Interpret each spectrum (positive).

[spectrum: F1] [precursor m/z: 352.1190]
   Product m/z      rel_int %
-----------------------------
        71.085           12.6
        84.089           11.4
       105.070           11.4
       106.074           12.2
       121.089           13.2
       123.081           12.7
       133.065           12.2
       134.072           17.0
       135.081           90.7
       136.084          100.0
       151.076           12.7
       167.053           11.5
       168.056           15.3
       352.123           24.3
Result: Small ions: 151.076 C9H11O2+, 135.081 C9H11O+, 123.081 C8H11O+, 105.070 C8H9+, 71.085 C5H11+. No formula scored well. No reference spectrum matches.

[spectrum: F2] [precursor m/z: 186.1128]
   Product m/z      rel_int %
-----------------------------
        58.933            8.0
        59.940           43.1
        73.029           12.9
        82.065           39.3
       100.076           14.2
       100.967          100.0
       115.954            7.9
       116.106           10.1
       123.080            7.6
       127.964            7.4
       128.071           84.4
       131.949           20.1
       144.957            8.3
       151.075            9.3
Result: Ion formula probably C9H16NO3+.

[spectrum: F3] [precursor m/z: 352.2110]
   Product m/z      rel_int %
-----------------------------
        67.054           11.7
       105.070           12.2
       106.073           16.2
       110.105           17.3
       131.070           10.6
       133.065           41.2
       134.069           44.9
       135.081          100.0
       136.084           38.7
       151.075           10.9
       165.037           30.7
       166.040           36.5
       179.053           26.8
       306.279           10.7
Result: Small ions: 135.081 C9H11O+, 105.070 C8H9+, 67.054 C5H7+. No formula scored well. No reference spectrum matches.

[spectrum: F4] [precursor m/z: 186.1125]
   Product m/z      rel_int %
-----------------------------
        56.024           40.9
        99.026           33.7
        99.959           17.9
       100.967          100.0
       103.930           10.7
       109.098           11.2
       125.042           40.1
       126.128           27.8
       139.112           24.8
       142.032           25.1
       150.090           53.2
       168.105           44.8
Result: C9H16NO3+; most likely C9H15NO3 as [M+H]+. No structure assigned.

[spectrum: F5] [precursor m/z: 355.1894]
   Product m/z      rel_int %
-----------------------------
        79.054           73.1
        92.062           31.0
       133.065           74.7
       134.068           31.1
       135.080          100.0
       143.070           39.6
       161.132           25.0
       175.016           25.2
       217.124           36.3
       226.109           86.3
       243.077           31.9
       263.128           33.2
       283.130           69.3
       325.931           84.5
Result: Small ions: 161.132 C12H17+, 143.070 C7H11O3+, 79.054 C6H7+. No formula scored well. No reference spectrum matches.

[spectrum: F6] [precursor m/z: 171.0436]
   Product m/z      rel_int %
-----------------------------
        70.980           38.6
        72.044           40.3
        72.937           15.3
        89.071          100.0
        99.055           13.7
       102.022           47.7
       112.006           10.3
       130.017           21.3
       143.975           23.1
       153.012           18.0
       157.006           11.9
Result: Small ions: 89.071 C3H9N2O+. No formula scored well. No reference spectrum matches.

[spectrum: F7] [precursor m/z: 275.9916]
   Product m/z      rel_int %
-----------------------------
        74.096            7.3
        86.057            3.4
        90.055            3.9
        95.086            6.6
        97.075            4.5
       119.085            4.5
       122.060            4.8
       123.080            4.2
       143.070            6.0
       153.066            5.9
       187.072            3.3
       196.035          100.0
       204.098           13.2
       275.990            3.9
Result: Mass differences fit SO3 to 196.035. Small ions: 74.096 C4H12N+. No formula scored well. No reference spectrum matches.

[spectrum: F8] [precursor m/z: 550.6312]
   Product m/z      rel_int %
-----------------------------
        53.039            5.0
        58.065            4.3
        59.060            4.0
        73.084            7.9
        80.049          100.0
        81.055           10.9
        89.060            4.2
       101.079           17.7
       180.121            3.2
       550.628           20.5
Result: Small ions: 80.049 C5H6N+, 53.039 C4H5+. Tentative formulas, best first: C38H80N+ (51% of fragment height). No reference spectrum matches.

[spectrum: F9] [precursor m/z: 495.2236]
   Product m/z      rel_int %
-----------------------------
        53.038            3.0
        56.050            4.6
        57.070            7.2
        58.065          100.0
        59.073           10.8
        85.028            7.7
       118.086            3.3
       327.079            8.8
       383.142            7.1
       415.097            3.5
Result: Small ions: 85.028 C4H5O2+, 58.065 C3H8N+, 57.070 C4H9+. No formula scored well. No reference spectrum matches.

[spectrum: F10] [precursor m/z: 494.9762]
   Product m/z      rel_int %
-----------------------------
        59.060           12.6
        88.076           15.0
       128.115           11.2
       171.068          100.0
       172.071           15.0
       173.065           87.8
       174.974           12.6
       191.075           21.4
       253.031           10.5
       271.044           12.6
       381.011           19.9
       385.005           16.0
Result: Small ions: 88.076 C4H10NO+, 59.060 C2H7N2+. No formula scored well. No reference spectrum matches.

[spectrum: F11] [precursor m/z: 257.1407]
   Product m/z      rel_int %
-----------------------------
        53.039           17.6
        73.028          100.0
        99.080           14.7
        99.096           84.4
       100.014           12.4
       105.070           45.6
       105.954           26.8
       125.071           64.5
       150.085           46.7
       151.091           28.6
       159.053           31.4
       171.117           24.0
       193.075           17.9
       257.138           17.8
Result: Small ions: 125.071 C6H9N2O+, 105.070 C8H9+, 53.039 C4H5+. No formula scored well. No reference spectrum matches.

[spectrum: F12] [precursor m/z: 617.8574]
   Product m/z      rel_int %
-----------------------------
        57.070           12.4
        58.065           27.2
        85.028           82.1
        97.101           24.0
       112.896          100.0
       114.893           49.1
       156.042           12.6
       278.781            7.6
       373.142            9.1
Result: Small ions: 97.101 C7H13+, 85.028 C4H5O2+, 58.065 C3H8N+, 57.070 C4H9+. No formula scored well. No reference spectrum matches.

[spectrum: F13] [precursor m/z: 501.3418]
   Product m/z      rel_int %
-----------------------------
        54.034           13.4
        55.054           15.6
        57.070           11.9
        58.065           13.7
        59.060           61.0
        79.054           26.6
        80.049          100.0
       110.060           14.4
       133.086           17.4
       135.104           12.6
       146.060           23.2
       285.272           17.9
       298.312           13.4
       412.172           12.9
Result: Small ions: 133.086 C6H13O3+, 80.049 C5H6N+, 79.054 C6H7+, 59.060 C2H7N2+, 58.065 C3H8N+, 57.070 C4H9+, 55.054 C4H7+, 54.034 C3H4N+. Often a marker: 133.086 (polyethylene glycol unit); isomers are possible. No formula scored well. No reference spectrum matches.

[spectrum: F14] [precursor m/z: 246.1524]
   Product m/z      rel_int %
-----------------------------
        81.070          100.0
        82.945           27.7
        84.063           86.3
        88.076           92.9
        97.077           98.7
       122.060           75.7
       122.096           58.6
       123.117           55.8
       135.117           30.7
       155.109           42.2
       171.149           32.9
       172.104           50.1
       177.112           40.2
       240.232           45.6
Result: Small ions: 123.117 C9H15+, 88.076 C4H10NO+, 81.070 C6H9+. No formula scored well. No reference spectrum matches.

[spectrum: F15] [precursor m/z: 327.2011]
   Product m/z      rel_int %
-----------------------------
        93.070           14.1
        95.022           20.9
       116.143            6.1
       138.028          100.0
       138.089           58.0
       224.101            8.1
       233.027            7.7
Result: Small ions: 116.143 C7H18N+, 93.070 C7H9+. No formula scored well. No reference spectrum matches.

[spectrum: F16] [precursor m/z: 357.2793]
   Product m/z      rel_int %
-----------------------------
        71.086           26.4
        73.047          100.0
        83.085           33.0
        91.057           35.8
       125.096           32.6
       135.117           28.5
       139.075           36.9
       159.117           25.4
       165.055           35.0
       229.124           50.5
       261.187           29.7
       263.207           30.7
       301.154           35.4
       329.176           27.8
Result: Small ions: 159.117 C12H15+, 135.117 C10H15+, 83.085 C6H11+, 71.086 C5H11+. No formula scored well. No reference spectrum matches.

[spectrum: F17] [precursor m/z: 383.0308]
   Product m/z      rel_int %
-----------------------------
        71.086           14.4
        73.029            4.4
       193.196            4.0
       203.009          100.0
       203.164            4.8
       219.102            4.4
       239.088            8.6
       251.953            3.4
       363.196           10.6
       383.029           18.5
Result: Small ions: 71.086 C5H11+. Tentative formulas, best first: C11H16N2O9PS+ (62% of fragment height). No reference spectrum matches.

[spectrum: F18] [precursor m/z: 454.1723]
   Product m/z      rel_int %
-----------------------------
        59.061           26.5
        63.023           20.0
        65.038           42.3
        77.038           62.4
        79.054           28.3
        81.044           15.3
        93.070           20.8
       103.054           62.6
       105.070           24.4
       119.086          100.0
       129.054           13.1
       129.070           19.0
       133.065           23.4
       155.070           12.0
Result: Small ions: 129.070 C10H9+, 119.086 C9H11+, 105.070 C8H9+, 103.054 C8H7+, 93.070 C7H9+, 81.044 C4H5N2+, 79.054 C6H7+, 77.038 C6H5+, 65.038 C5H5+, 63.023 C5H3+, 59.061 C2H7N2+. Tentative formulas, best first: C22H24N5O6+ (100% of fragment height). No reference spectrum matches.

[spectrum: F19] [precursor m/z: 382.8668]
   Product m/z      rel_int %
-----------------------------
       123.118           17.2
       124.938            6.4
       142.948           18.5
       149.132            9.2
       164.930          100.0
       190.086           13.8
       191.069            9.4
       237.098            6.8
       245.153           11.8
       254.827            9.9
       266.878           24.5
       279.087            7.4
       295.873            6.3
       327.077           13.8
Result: Reads as inorganic or metal-containing ion. (p = 0.80).

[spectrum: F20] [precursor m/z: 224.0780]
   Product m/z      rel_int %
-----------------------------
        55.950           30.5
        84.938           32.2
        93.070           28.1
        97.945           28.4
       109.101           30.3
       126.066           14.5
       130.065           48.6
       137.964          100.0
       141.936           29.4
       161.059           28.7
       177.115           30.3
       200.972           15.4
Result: Small ions: 130.065 C9H8N+, 126.066 C5H8N3O+, 93.070 C7H9+. Often a marker: 130.065 (indole methylene); isomers are possible. No formula scored well. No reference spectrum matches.

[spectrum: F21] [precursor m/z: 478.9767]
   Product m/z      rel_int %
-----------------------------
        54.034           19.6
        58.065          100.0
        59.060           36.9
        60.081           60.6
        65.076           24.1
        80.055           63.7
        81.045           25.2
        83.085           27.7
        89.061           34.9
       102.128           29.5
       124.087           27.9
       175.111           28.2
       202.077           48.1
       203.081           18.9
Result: Small ions: 102.128 C6H16N+, 83.085 C6H11+, 81.045 C4H5N2+, 60.081 C3H10N+, 59.060 C2H7N2+, 58.065 C3H8N+, 54.034 C3H4N+. No formula scored well. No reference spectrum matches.

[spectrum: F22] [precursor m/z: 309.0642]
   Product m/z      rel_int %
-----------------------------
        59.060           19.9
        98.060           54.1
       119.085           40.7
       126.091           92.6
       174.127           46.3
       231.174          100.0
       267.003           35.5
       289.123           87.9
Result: Small ions: 119.085 C9H11+, 98.060 C5H8NO+, 59.060 C2H7N2+. No formula scored well. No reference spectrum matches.

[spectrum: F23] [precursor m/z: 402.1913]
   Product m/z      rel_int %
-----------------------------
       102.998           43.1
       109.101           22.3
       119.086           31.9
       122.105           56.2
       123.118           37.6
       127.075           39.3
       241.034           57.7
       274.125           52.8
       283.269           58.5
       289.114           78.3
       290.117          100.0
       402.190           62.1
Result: Small ions: 127.075 C7H11O2+, 119.086 C9H11+, 109.101 C8H13+. No formula scored well. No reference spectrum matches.

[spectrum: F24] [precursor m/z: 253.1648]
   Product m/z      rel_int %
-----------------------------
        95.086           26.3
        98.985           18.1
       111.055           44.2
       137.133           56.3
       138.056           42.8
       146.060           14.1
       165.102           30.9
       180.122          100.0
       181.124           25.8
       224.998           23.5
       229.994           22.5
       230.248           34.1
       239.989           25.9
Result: Small ions: 138.056 C7H8NO2+, 111.055 C5H7N2O+. No formula scored well. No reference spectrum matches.

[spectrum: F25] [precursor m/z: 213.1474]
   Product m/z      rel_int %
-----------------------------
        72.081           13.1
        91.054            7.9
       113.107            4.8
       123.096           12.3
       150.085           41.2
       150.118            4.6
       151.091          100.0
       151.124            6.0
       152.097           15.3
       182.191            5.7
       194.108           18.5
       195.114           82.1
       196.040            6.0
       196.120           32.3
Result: Mass differences fit NH3 to 196.120. No formula scored well. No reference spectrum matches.

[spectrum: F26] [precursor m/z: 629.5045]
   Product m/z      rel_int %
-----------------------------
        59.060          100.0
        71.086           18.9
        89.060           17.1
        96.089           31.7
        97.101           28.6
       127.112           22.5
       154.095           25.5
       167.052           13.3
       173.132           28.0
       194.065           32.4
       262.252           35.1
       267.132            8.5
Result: Small ions: 173.132 C13H17+, 127.112 C8H15O+, 97.101 C7H13+, 89.060 C4H9O2+, 71.086 C5H11+, 59.060 C2H7N2+. Often a marker: 89.060 (polyethylene glycol unit); isomers are possible. No formula scored well. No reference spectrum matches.

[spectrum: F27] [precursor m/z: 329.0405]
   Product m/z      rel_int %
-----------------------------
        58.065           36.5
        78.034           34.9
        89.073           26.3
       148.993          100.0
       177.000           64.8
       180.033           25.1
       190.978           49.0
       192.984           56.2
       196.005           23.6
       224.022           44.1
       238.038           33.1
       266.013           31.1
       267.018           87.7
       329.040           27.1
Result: Small ions: 78.034 C5H4N+, 58.065 C3H8N+. No formula scored well. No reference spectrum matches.

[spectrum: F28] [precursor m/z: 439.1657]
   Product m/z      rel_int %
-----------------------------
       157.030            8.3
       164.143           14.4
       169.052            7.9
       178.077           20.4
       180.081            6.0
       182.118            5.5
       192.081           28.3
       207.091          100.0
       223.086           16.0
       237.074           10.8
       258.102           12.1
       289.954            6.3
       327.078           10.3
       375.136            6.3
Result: C22H24ClN6O2+; most likely C22H23ClN6O2 as [M+H]+. No structure assigned. (p = 0.87).
Assigned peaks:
- 327.078 C17H14ClN3O2+•
- 258.102 C17H12N3+
- 223.086 C14H11N2O+
- 207.091 C14H11N2+
- 192.081 C14H10N+
- 178.077 C14H10+•
- 169.052 C8H10ClN2+
- 164.143 C11H18N+
Structure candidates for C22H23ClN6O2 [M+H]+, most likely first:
- CC(O)CCc1nc(Cl)c(CO)n1Cc1ccc(-c2ccccc2-c2nn[nH]n2)cc1 0.13
- CCCCc1nc(Cl)c(C(O)O)n1Cc1ccc(-c2ccccc2-c2nn[nH]n2)cc1 0.12
- CCCC(O)c1nc(Cl)c(CO)n1Cc1ccc(-c2ccccc2-c2nn[nH]n2)cc1 0.08
- other 0.67

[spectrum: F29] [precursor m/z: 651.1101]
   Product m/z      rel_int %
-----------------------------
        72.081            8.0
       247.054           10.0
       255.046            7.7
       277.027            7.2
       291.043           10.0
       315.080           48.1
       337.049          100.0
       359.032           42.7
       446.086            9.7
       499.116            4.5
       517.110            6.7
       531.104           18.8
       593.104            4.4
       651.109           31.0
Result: Ion formula probably C30H24N6NaO6S2+. (p = 0.57).
Assigned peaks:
- 651.109 C30H24N6NaO6S2+ precursor
- 72.081 C4H10N+
